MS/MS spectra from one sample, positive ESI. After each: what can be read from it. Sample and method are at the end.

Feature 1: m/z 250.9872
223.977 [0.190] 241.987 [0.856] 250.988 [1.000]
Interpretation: Reads as inorganic or metal-containing ion. Estimated probability 0.80. Retention 76.1 min.

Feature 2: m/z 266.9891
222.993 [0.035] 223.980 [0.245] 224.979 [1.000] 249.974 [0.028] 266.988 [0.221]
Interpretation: Reads as inorganic or metal-containing ion. Estimated probability 0.80. Retention 76.1 min.

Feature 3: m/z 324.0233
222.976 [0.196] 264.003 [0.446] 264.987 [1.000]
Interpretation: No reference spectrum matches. Tentative formulas, best first: C11H12NNaO7P+ (score 0.19, explains 85%). Precursor loses C2H4O2 to 264.003. Retention 76.5 min.

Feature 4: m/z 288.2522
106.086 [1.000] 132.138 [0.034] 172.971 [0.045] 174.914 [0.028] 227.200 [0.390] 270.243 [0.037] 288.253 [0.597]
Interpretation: [M+H]+ of C16H33NO3; probably Lauryl diethanolamide, CCCCCCCCCCCC(=O)N(CCO)CCO or a near isomer. Likely class: Fatty Acyls. Estimated probability 0.83. Retention 76.6 min.
Ranked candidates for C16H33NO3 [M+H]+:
Lauryl diethanolamide, CCCCCCCCCCCC(=O)N(CCO)CCO: 43%
not listed: 57%
Peaks:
106.086: C4H12NO2+ (loss of C12H22O)
227.200: C14H27O2+ (loss of C2H7NO)
288.253: C16H34NO3+ precursor

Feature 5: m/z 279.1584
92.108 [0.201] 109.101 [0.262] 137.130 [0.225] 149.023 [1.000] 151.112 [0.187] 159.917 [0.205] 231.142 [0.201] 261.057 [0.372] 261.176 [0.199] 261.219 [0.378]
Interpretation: Ion C16H23O4+, likely [M+H]+ of C16H22O4; structure open. Retention 76.8 min.

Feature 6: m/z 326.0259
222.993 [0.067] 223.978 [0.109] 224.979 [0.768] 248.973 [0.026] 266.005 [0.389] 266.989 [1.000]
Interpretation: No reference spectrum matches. Tentative formulas, best first: C12H12N3O4S2+ (score 0.80, explains 89%). If right, neutral C12H11N3O4S2, [M+H]+. Assuming C12H12N3O4S2+: main product ions: 266.989 C10H7N2O3S2+, 266.005 C10H8N3O2S2+, 224.979 C8H5N2O2S2+, 223.978 C4H6N3O4S2+. Precursor loses C2H4O2 to 266.005. Retention 76.9 min.

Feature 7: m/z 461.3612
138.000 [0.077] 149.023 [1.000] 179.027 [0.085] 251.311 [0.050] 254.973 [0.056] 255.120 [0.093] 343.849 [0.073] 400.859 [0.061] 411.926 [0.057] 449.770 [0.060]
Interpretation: Best ion formula, uncertain: C29H49O4+. Estimated probability 0.72. Retention 77.0 min.
Ranked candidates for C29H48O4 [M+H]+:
1-O-decyl 2-O-undecyl benzene-1,2-dicarboxylate, CCCCCCCCCCCOC(=O)c1ccccc1C(=O)OCCCCCCCCCC: 11%
2-henicosoxycarbonylbenzoic acid, CCCCCCCCCCCCCCCCCCCCCOC(=O)c1ccccc1C(=O)O: 4%
not listed: 85%
Peaks:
149.023: C8H5O3+

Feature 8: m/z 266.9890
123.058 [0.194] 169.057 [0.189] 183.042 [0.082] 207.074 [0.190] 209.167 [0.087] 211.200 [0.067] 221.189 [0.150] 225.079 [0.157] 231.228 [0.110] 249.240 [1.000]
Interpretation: Reads as inorganic or metal-containing ion. A better scan would help confirm this. Estimated probability 0.78. Retention 77.1 min.

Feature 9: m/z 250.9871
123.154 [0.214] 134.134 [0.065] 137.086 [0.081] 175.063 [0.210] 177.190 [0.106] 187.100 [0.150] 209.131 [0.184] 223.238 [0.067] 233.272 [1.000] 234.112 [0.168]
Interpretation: Reads as inorganic or metal-containing ion. A better scan would help confirm this. Estimated probability 0.78. Retention 77.2 min.

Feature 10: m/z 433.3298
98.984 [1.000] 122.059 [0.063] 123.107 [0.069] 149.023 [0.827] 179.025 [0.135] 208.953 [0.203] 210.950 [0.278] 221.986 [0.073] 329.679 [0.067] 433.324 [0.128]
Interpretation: Best ion formula, uncertain: C27H45O4+. Some main peaks are unassigned, so the spectrum may be mixed. Retention 77.4 min.

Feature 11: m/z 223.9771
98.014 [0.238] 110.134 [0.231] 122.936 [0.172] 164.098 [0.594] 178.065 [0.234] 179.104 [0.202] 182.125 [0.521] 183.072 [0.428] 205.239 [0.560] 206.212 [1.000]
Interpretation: Reads as inorganic or metal-containing ion. A better scan would help confirm this. Estimated probability 0.78. Retention 77.5 min.

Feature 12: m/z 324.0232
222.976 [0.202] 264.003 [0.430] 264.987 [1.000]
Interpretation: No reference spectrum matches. Tentative formulas, best first: C11H12NNaO7P+ (score 0.15, explains 100%). Precursor loses C2H4O2 to 264.003. Retention 77.6 min.

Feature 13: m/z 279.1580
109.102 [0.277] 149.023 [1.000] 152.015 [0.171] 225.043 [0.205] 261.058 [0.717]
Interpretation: Ion C16H23O4+, likely [M+H]+ of C16H22O4; structure open. Likely class: Benzene and substituted derivatives. Estimated probability 0.80. Retention 77.9 min.
Ranked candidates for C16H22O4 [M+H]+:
Dibutyl phthalate, CCCCOC(=O)c1ccccc1C(=O)OCCCC: 30%
Octyl hydrogen phthalate, CCCCCCCCOC(=O)c1ccccc1C(=O)O: 3%
not listed: 67%
Peaks:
109.102: C8H13+ (loss of C8H10O4)
149.023: C8H5O3+ (loss of C8H18O)

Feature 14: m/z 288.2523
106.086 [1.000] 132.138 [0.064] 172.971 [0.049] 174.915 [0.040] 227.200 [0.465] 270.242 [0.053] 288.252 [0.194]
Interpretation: [M+H]+ of C16H33NO3; probably Lauryl diethanolamide, CCCCCCCCCCCC(=O)N(CCO)CCO or a near isomer. Likely class: Fatty Acyls. Estimated probability 0.83. Retention 77.9 min.
Ranked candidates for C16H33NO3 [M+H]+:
Lauryl diethanolamide, CCCCCCCCCCCC(=O)N(CCO)CCO: 43%
not listed: 57%
Peaks:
106.086: C4H12NO2+ (loss of C12H22O)
132.138: C7H18NO+ (loss of C9H16O2)
227.200: C14H27O2+ (loss of C2H7NO)
270.242: C16H32NO2+ (loss of H2O)
288.252: C16H34NO3+ precursor

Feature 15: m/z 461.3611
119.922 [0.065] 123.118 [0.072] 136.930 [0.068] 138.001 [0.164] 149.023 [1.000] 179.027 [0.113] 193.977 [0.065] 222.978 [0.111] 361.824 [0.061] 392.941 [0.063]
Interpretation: Best ion formula, uncertain: C29H49O4+. The call may need more than this one scan. Estimated probability 0.65. Retention 78.1 min.
Ranked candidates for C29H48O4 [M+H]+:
1-O-decyl 2-O-undecyl benzene-1,2-dicarboxylate, CCCCCCCCCCCOC(=O)c1ccccc1C(=O)OCCCCCCCCCC: 10%
2-henicosoxycarbonylbenzoic acid, CCCCCCCCCCCCCCCCCCCCCOC(=O)c1ccccc1C(=O)O: 3%
not listed: 87%
Peaks:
149.023: C8H5O3+

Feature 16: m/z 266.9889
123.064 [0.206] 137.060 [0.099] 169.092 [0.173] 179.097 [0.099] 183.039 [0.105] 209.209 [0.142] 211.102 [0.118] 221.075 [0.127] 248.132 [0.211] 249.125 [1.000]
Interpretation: Reads as inorganic or metal-containing ion. A better scan would help confirm this. Estimated probability 0.78. Retention 78.2 min.

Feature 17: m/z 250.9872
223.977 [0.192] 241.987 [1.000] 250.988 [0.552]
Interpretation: Reads as inorganic or metal-containing ion. Estimated probability 0.80. Retention 78.2 min.

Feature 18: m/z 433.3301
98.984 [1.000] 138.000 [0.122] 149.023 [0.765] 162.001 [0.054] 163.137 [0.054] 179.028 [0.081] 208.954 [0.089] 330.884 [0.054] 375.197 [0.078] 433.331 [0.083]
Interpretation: Best ion formula, uncertain: C27H45O4+. Some main peaks are unassigned, so the spectrum may be mixed. Retention 78.5 min.

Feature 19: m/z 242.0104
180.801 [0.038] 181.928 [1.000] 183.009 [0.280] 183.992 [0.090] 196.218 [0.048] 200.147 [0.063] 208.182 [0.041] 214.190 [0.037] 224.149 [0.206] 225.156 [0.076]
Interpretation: Reads as inorganic or metal-containing ion. A better scan would help confirm this. Estimated probability 0.78. Retention 78.7 min.

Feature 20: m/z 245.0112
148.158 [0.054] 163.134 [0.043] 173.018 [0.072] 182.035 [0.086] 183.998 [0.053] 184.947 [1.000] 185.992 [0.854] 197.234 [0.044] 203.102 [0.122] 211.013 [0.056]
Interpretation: Reads as inorganic or metal-containing ion. A better scan would help confirm this. Estimated probability 0.78. Retention 78.8 min.

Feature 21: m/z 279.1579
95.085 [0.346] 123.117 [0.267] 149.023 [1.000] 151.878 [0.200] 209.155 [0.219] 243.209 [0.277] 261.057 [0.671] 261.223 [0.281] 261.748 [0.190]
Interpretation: Ion C16H23O4+, likely [M+H]+ of C16H22O4; structure open. Retention 78.9 min.

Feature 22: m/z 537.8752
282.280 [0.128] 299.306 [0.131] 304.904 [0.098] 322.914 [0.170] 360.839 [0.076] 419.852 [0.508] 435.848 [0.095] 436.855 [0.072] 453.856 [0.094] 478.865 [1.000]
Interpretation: Reads as inorganic or metal-containing ion. Estimated probability 0.80. Retention 79.0 min.

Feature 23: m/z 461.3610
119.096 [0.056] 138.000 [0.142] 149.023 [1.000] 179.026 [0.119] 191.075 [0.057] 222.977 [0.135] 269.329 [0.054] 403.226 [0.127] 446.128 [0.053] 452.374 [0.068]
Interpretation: Best ion formula, uncertain: C29H49O4+. The call may need more than this one scan. Estimated probability 0.68. Retention 79.1 min.
Ranked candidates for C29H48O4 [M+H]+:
1-O-decyl 2-O-undecyl benzene-1,2-dicarboxylate, CCCCCCCCCCCOC(=O)c1ccccc1C(=O)OCCCCCCCCCC: 10%
2-henicosoxycarbonylbenzoic acid, CCCCCCCCCCCCCCCCCCCCCOC(=O)c1ccccc1C(=O)O: 3%
not listed: 87%
Peaks:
149.023: C8H5O3+

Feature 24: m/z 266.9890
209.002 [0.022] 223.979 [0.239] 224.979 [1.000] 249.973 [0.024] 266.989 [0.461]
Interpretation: Reads as inorganic or metal-containing ion. Estimated probability 0.80. Retention 79.1 min.

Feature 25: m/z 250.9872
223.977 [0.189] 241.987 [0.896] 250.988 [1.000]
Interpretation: Reads as inorganic or metal-containing ion. Estimated probability 0.80. Retention 79.2 min.

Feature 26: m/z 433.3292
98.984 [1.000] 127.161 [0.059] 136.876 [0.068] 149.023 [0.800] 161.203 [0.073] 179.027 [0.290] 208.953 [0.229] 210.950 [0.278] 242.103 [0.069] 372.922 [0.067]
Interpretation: Best ion formula, uncertain: C27H45O4+. Some main peaks are unassigned, so the spectrum may be mixed. Retention 79.5 min.

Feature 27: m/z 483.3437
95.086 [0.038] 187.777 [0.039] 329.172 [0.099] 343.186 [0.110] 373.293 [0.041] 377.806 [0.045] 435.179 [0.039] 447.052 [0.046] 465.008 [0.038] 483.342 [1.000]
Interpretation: Best ion formula, uncertain: C29H48NaO4+. Retention 79.5 min.

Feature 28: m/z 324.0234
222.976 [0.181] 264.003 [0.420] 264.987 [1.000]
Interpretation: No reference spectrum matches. Tentative formulas, best first: C11H12NNaO7P+ (score 0.51, explains 94%). If right, neutral C11H12NO7P, [M+Na]+. Assuming C11H12NNaO7P+: fragments: 264.987 C9H7NaO6P+, 264.003 C9H8NNaO5P+, 222.976 C7H5NaO5P+. Precursor loses C2H4O2 to 264.003. Retention 79.7 min.

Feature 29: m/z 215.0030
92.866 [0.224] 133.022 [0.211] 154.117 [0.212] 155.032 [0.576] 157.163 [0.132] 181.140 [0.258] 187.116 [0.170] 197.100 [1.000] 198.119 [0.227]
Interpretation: Reads as inorganic or metal-containing ion. A better scan would help confirm this. Estimated probability 0.78. Retention 79.8 min.

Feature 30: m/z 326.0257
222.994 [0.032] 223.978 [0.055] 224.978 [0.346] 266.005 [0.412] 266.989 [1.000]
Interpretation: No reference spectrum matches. Tentative formulas, best first: C12H12N3O4S2+ (score 0.82, explains 92%). If right, neutral C12H11N3O4S2, [M+H]+. Assuming C12H12N3O4S2+: fragments: 266.989 C10H7N2O3S2+, 266.005 C10H8N3O2S2+, 224.978 C8H5N2O2S2+, 223.978 C4H6N3O4S2+. Precursor loses C2H4O2 to 266.005. Retention 79.9 min.

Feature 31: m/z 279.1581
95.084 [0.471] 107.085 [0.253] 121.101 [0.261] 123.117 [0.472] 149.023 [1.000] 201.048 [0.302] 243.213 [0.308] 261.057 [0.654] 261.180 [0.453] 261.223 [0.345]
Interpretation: Ion C16H23O4+, likely [M+H]+ of C16H22O4; structure open. Retention 80.0 min.

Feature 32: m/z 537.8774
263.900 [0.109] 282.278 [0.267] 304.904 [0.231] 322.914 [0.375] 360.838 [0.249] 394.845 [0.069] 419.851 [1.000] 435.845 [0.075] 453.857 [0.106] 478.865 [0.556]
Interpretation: Reads as inorganic or metal-containing ion. Estimated probability 0.80. Retention 80.0 min.

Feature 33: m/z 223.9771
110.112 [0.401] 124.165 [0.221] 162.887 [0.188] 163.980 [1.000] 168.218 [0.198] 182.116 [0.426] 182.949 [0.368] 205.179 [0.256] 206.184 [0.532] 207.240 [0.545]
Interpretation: Reads as inorganic or metal-containing ion. A better scan would help confirm this. Estimated probability 0.78. Retention 80.0 min.

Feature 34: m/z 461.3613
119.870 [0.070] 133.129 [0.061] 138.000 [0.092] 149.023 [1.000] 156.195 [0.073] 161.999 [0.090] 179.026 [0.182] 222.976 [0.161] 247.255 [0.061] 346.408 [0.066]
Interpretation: Ion C29H49O4+, likely [M+H]+ of C29H48O4; structure open. A better scan would help confirm this. Estimated probability 0.74. Retention 80.1 min.
Ranked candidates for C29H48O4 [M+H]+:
1-O-decyl 2-O-undecyl benzene-1,2-dicarboxylate, CCCCCCCCCCCOC(=O)c1ccccc1C(=O)OCCCCCCCCCC: 7%
2-henicosoxycarbonylbenzoic acid, CCCCCCCCCCCCCCCCCCCCCOC(=O)c1ccccc1C(=O)O: 7%
1-O-butyl 2-O-heptadecyl benzene-1,2-dicarboxylate, CCCCCCCCCCCCCCCCCOC(=O)c1ccccc1C(=O)OCCCC: 3%
not listed: 83%
Peaks:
149.023: C8H5O3+

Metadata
Organism or sample type: Papio anubis
Mass spectrometer: LTQ Orbitrap Velos (Thermo Scientific)
Study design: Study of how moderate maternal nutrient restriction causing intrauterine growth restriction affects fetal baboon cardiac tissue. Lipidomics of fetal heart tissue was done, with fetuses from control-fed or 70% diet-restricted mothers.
Sample: material: fetal cardiac tissue
Data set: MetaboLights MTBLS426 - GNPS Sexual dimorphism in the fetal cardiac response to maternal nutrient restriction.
